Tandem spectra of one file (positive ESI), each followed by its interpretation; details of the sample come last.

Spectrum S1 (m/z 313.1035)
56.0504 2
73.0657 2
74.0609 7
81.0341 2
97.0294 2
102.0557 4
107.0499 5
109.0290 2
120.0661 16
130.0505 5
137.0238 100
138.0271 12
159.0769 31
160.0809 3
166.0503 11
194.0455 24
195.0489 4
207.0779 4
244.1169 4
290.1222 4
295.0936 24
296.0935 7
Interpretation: [M+H]+ of C13H16N2O7; a weak lead is CC(O)C(NC(=O)CNC(=O)c1cccc(O)c1O)C(=O)O or something close to it. Likely class: Carboxylic acids and derivatives. (p = 0.52). tR 5.6 min.
Possible structures for C13H16N2O7 [M+H]+ (probability): CC(O)C(NC(=O)CNC(=O)c1cccc(O)c1O)C(=O)O 46%; something else 54%
Peaks: 74.0609 = C3H8NO+; 102.0557 = C4H8NO2+; 107.0499 = C7H7O+; 120.0661 = C4H10NO3+ loss of C9H7NO4; 130.0505 = C5H8NO3+ loss of C8H9NO4; 137.0238 = C7H5O3+ loss of C6H12N2O4; 159.0769 = C6H11N2O3+ loss of C7H6O4; 166.0503 = C8H8NO3+ loss of C5H9NO4; 194.0455 = C9H8NO4+ loss of C4H9NO3; 295.0936 = C13H15N2O6+ loss of H2O

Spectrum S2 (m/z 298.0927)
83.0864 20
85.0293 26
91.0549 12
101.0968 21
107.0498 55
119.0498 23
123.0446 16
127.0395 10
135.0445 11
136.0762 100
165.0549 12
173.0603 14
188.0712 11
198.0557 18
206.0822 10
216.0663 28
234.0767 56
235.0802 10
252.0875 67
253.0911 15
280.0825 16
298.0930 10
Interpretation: [M+H]+ of C13H15NO7; a weak lead is O=C(O)CC(O)C(=O)NC(Cc1ccc(O)cc1)C(=O)O or something close to it. Likely class: Carboxylic acids and derivatives. (p = 0.51). tR 5.6 min.
Possible structures for C13H15NO7 [M+H]+ (probability): O=C(O)CC(O)C(=O)NC(Cc1ccc(O)cc1)C(=O)O 28%; O=C(CC(O)C(=O)O)NC(Cc1ccc(O)cc1)C(=O)O (in silico) 4%; something else 68%
Peaks: 83.0864 = C6H11+; 85.0293 = C4H5O2+; 91.0549 = C7H7+; 107.0498 = C7H7O+ loss of C6H9NO6; 119.0498 = C8H7O+ loss of C5H9NO6; 123.0446 = C7H7O2+ loss of C6H9NO5; 127.0395 = C6H7O3+ loss of C7H9NO4; 135.0445 = C8H7O2+ loss of C5H9NO5; 136.0762 = C8H10NO+ loss of C5H6O6; 165.0549 = C9H9O3+ loss of C4H7NO4; 173.0603 = C11H9O2+ loss of C2H7NO5; 188.0712 = C11H10NO2+ loss of C2H6O5; 198.0557 = C12H8NO2+ loss of CH8O5; 206.0822 = C11H12NO3+ loss of C2H4O4; 216.0663 = C12H10NO3+ loss of CH6O4; 234.0767 = C12H12NO4+ loss of CH2O2 + H2O; 252.0875 = C12H14NO5+ loss of CH2O2; 280.0825 = C13H14NO6+ loss of H2O; 298.0930 = precursor

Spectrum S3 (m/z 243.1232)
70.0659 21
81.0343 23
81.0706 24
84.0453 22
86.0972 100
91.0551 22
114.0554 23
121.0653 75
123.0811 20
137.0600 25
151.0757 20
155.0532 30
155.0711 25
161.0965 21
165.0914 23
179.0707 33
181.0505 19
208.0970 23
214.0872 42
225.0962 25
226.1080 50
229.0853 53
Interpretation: Neutral losses: C6H10O5 to 81.0706. Small ions: 155.0711 C8H11O3+, 123.0811 C8H11O+, 121.0653 C8H9O+, 91.0551 C7H7+, 86.0972 C5H12N+, 81.0706 C6H9+, 81.0343 C5H5O+, 70.0659 C4H8N+. Possible markers: 91.0551 (benzyl or tropylium), 70.0659 (proline immonium). tR 5.6 min.

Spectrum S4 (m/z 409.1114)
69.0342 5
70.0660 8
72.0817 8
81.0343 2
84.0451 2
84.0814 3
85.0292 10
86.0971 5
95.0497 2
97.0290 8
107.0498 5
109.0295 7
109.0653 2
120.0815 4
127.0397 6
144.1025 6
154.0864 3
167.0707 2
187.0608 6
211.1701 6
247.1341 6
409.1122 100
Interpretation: Small ions: 144.1025 C7H14NO2+, 127.0397 C6H7O3+, 120.0815 C8H10N+, 109.0653 C7H9O+, 107.0498 C7H7O+, 97.0290 C5H5O2+, 95.0497 C6H7O+, 86.0971 C5H12N+, 85.0292 C4H5O2+, 84.0814 C5H10N+, 84.0451 C4H6NO+, 81.0343 C5H5O+, 70.0660 C4H8N+, 69.0342 C4H5O+. Possible markers: 120.0815 (phenylalanine immonium), 86.0971 (leucine or isoleucine immonium), 84.0814 (lysine or pipecolate immonium). tR 5.6 min.

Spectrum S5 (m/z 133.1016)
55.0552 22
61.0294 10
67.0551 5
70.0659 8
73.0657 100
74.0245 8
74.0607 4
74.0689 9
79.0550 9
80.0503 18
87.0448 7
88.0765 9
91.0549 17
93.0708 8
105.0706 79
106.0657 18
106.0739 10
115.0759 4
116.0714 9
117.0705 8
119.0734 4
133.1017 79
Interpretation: The ion is C10H13+. tR 5.6 min.

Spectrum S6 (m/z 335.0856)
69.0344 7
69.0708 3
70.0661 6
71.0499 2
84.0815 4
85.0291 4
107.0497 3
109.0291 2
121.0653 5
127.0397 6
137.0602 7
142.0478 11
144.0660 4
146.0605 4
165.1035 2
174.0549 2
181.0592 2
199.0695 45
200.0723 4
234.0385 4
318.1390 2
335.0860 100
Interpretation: [M+Na]+ of C13H16N2O7; a weak lead is CC(O)C(NC(=O)CNC(=O)c1cccc(O)c1O)C(=O)O or something close to it. Likely class: Carboxylic acids and derivatives. Another ion of the same compound would help confirm this. (p = 0.54). tR 5.6 min.
Peaks: 69.0344 = C4H5O+; 69.0708 = C5H9+; 70.0661 = C4H8N+; 84.0815 = C5H10N+; 85.0291 = C4H5O2+; 107.0497 = C7H7O+; 121.0653 = C8H9O+; 127.0397 = C6H7O3+; 137.0602 = C8H9O2+ loss of C5H7N2NaO5; 142.0478 = C4H9NNaO3+ loss of C9H7NO4; 144.0660 = C6H10NO3+ loss of C7H6NNaO4; 146.0605 = C9H8NO+ loss of C4H8NNaO6; 199.0695 = C6H12N2NaO4+ loss of C7H4O3; 234.0385 = C9H9NNaO5+ loss of C4H7NO2; 335.0860 = precursor

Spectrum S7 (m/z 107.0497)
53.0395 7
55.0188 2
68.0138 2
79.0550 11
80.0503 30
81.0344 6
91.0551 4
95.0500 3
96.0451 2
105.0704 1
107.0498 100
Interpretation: The ion is C7H7O+. tR 5.6 min.

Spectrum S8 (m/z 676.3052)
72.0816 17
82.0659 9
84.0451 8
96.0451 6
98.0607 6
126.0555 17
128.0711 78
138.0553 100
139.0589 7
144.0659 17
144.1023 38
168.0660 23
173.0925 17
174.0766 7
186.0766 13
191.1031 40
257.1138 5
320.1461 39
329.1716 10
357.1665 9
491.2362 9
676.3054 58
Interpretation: Ion C28H46N5O14+, likely [M+H]+ of C28H45N5O14; structure open. (p = 0.71). tR 5.7 min.
Possible structures for C28H45N5O14 [M+H]+ (probability): CC(=O)NC1C2OCC(O2)C(O)C1OC(C)C(=O)NC(C(=O)NC(CCC(=O)NC(CCCC(N)C(=O)O)C(=O)O)C(=O)O)C(C)C (in silico) 12%; something else 88%
Peaks: 72.0816 = C4H10N+; 82.0659 = C5H8N+; 84.0451 = C4H6NO+; 96.0451 = C5H6NO+; 98.0607 = C5H8NO+; 126.0555 = C6H8NO2+; 128.0711 = C6H10NO2+; 138.0553 = C7H8NO2+; 144.0659 = C6H10NO3+; 144.1023 = C7H14NO2+; 168.0660 = C8H10NO3+; 173.0925 = C7H13N2O3+; 174.0766 = C7H12NO4+; 186.0766 = C8H12NO4+; 191.1031 = C7H15N2O4+; 257.1138 = C11H17N2O5+; 329.1716 = C15H25N2O6+; 676.3054 = precursor

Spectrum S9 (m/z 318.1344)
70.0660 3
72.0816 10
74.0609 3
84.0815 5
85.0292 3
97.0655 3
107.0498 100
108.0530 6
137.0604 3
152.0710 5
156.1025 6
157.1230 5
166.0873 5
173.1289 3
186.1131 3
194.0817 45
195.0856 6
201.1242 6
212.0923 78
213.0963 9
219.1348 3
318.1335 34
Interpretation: Best ion formula, uncertain: C17H20NO5+. (p = 0.53). tR 5.7 min.
Peaks: 72.0816 = C4H10N+; 84.0815 = C5H10N+; 107.0498 = C7H7O+; 152.0710 = C8H10NO2+ loss of C9H10O3; 156.1025 = C8H14NO2+ loss of C9H6O3; 166.0873 = C9H12NO2+ loss of C8H8O3; 194.0817 = C10H12NO3+ loss of C7H8O2; 212.0923 = C10H14NO4+ loss of C7H6O; 318.1335 = precursor

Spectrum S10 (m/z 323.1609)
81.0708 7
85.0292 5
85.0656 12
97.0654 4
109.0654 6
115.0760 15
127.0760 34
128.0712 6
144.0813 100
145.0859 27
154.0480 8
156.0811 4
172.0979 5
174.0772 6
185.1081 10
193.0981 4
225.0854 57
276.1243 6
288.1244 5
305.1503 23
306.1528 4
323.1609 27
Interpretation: Ion C16H23N2O5+, likely [M+H]+ of C16H22N2O5; structure open. (p = 0.85). tR 5.7 min.
Peaks: 81.0708 = C6H9+; 85.0292 = C4H5O2+; 85.0656 = C5H9O+; 97.0654 = C6H9O+; 109.0654 = C7H9O+; 115.0760 = C6H11O2+; 127.0760 = C7H11O2+ loss of C9H12N2O3; 128.0712 = C6H10NO2+ loss of C10H13NO3; 144.0813 = C10H10N+ loss of C6H13NO5; 156.0811 = C11H10N+ loss of C5H13NO5; 172.0979 = C8H14NO3+ loss of C8H9NO2; 174.0772 = C7H12NO4+ loss of C9H11NO; 185.1081 = C12H13N2+ loss of C4H10O5; 193.0981 = C10H13N2O2+ loss of C6H10O3; 276.1243 = C15H18NO4+ loss of CH5NO; 288.1244 = C16H18NO4+ loss of H2O + NH3; 305.1503 = C16H21N2O4+ loss of H2O; 323.1609 = precursor

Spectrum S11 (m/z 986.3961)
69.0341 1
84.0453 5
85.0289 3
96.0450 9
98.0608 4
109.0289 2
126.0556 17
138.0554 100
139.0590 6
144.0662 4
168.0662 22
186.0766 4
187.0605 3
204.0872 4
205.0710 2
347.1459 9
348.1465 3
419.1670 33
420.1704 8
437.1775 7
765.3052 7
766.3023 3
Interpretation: Small ions: 168.0662 C8H10NO3+, 138.0554 C7H8NO2+, 126.0556 C6H8NO2+, 96.0450 C5H6NO+. tR 5.7 min.

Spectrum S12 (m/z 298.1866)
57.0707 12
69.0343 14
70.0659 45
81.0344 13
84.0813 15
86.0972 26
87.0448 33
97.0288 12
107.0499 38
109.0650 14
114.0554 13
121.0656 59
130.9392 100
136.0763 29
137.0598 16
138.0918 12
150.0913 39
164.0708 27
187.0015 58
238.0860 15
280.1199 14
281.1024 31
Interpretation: Best ion formula, uncertain: C12H28NO7+. This spectrum alone may not be enough to confirm it. (p = 0.65). tR 5.7 min.
Peaks: 57.0707 = C4H9+; 69.0343 = C4H5O+; 81.0344 = C5H5O+; 87.0448 = C4H7O2+; 97.0288 = C5H5O2+; 107.0499 = C7H7O+ loss of C5H21NO6; 109.0650 = C7H9O+ loss of C5H19NO6; 121.0656 = C8H9O+ loss of C4H19NO6; 137.0598 = C8H9O2+ loss of C4H19NO5; 150.0913 = C9H12NO+ loss of C3H16O6

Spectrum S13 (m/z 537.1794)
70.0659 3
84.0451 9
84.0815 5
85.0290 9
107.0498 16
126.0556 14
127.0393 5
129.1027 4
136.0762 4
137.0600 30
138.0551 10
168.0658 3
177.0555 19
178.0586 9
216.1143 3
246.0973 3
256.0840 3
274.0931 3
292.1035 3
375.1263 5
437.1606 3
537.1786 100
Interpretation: Neutral losses: C6H10O5 to 375.1263. Small ions: 136.0762 C8H10NO+, 129.1027 C6H13N2O+, 127.0393 C6H7O3+, 126.0556 C6H8NO2+, 107.0498 C7H7O+, 85.0290 C4H5O2+, 84.0815 C5H10N+, 84.0451 C4H6NO+, 70.0659 C4H8N+. Possible markers: 84.0815 (lysine or pipecolate immonium), 84.0451 (glutamate or glutamine fragment). tR 5.7 min.

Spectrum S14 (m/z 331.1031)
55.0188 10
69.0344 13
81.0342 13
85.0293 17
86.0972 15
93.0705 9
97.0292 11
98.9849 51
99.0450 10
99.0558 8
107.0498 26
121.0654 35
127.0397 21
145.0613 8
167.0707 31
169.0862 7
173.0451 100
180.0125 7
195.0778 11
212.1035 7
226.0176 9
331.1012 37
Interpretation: Small ions: 145.0613 C5H9N2O3+, 127.0397 C6H7O3+, 121.0654 C8H9O+, 107.0498 C7H7O+, 99.0558 C4H7N2O+, 99.0450 C5H7O2+, 97.0292 C5H5O2+, 93.0705 C7H9+, 86.0972 C5H12N+, 85.0293 C4H5O2+, 81.0342 C5H5O+. tR 5.7 min.

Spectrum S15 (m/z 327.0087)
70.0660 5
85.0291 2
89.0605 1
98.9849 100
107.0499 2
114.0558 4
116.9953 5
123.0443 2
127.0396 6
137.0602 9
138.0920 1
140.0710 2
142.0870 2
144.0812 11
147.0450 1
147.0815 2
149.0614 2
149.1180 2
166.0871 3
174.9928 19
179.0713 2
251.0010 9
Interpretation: Best ion formula, uncertain: C9H19Cl3O4P+. tR 5.7 min.

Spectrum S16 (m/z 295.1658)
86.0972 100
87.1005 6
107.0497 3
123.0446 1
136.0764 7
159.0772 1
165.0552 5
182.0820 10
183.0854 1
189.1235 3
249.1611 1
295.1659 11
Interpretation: Likely H-Leu-Tyr-OH, CC(C)CC(N)C(=O)NC(Cc1ccc(O)cc1)C(=O)O or a close isomer (C15H22N2O4, [M+H]+). Likely class: Carboxylic acids and derivatives. (p = 0.89). tR 5.7 min.
Possible structures for C15H22N2O4 [M+H]+ (probability): H-Leu-Tyr-OH, CC(C)CC(N)C(=O)NC(Cc1ccc(O)cc1)C(=O)O 36%; Ile-Tyr, CCC(C)C(N)C(=O)NC(Cc1ccc(O)cc1)C(=O)O 11%; something else 53%
Peaks: 86.0972 = C5H12N+; 136.0764 = C8H10NO+ loss of C7H13NO3; 165.0552 = C9H9O3+ loss of C6H14N2O; 182.0820 = C9H12NO3+ loss of C6H11NO; 295.1659 = precursor

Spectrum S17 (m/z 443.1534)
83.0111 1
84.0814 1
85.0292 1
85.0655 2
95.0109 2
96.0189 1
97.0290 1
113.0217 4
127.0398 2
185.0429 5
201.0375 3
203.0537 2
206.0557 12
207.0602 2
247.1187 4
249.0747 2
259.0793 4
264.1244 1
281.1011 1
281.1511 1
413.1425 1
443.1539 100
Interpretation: Small ions: 127.0398 C6H7O3+, 97.0290 C5H5O2+, 85.0655 C5H9O+, 85.0292 C4H5O2+, 84.0814 C5H10N+. tR 5.7 min.

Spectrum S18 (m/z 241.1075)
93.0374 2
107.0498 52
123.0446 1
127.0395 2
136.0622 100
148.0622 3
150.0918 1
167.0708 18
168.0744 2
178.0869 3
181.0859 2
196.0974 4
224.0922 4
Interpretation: The ion is C12H17O5+. This scan alone may not settle the call. Much of the strong signal is not assigned to this ion. tR 5.7 min.

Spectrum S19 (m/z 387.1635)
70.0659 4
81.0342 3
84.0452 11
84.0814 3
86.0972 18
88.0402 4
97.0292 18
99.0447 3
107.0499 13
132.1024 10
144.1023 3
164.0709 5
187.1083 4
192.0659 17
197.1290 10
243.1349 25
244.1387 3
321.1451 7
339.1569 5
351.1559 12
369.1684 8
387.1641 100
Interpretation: Small ions: 144.1023 C7H14NO2+, 132.1024 C6H14NO2+, 107.0499 C7H7O+, 99.0447 C5H7O2+, 97.0292 C5H5O2+, 88.0402 C3H6NO2+, 86.0972 C5H12N+, 84.0814 C5H10N+, 84.0452 C4H6NO+, 81.0342 C5H5O+, 70.0659 C4H8N+. Possible markers: 86.0972 (leucine or isoleucine immonium), 84.0452 (glutamate or glutamine fragment), 70.0659 (proline immonium). tR 5.7 min.

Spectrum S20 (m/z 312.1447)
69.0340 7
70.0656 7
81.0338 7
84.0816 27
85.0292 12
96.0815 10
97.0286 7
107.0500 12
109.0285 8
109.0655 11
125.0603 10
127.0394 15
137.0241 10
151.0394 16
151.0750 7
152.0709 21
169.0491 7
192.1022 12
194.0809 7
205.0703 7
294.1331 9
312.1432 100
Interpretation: Neutral losses: C8H13NO5 to 109.0655. Small ions: 151.0394 C8H7O3+, 127.0394 C6H7O3+, 125.0603 C7H9O2+, 109.0655 C7H9O+, 109.0285 C6H5O2+, 107.0500 C7H7O+, 97.0286 C5H5O2+, 96.0815 C6H10N+, 85.0292 C4H5O2+, 84.0816 C5H10N+, 81.0338 C5H5O+, 70.0656 C4H8N+, 69.0340 C4H5O+. Possible markers: 84.0816 (lysine or pipecolate immonium), 70.0656 (proline immonium). tR 5.7 min.

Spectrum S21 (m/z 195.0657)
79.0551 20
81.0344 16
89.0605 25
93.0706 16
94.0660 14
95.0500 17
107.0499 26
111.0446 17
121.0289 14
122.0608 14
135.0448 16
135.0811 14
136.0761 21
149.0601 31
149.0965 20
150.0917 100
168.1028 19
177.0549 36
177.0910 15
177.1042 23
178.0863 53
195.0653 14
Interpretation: Ion C10H11O4+, likely [M+H]+ of C10H10O4; structure open. tR 5.7 min.

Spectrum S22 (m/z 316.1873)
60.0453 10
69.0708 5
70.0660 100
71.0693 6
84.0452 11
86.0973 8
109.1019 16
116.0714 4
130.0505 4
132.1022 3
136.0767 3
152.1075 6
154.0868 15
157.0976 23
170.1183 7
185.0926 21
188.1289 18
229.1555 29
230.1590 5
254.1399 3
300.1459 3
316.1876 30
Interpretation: [M+H]+ of C14H25N3O5; a weak lead is Ser-Pro-Ile, CCC(C)C(NC(=O)C1CCCN1C(=O)C(N)CO)C(=O)O or something close to it. (p = 0.50). tR 5.7 min.
Peaks: 60.0453 = C2H6NO+; 69.0708 = C5H9+; 70.0660 = C4H8N+; 84.0452 = C4H6NO+; 86.0973 = C5H12N+; 109.1019 = C8H13+; 116.0714 = C5H10NO2+; 130.0505 = C5H8NO3+ loss of C9H18N2O2; 152.1075 = C9H14NO+ loss of C5H12N2O4; 154.0868 = C8H12NO2+ loss of C6H14N2O3; 157.0976 = C7H13N2O2+ loss of C7H13NO3; 170.1183 = C9H16NO2+ loss of C5H10N2O3; 185.0926 = C8H13N2O3+ loss of C6H13NO2; 188.1289 = C9H18NO3+ loss of C5H8N2O2; 229.1555 = C11H21N2O3+ loss of C3H5NO2; 316.1876 = precursor

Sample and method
Organism: Cyrtopodium glutiniferum
Mass spectrometer: Q Exactive Plus
Study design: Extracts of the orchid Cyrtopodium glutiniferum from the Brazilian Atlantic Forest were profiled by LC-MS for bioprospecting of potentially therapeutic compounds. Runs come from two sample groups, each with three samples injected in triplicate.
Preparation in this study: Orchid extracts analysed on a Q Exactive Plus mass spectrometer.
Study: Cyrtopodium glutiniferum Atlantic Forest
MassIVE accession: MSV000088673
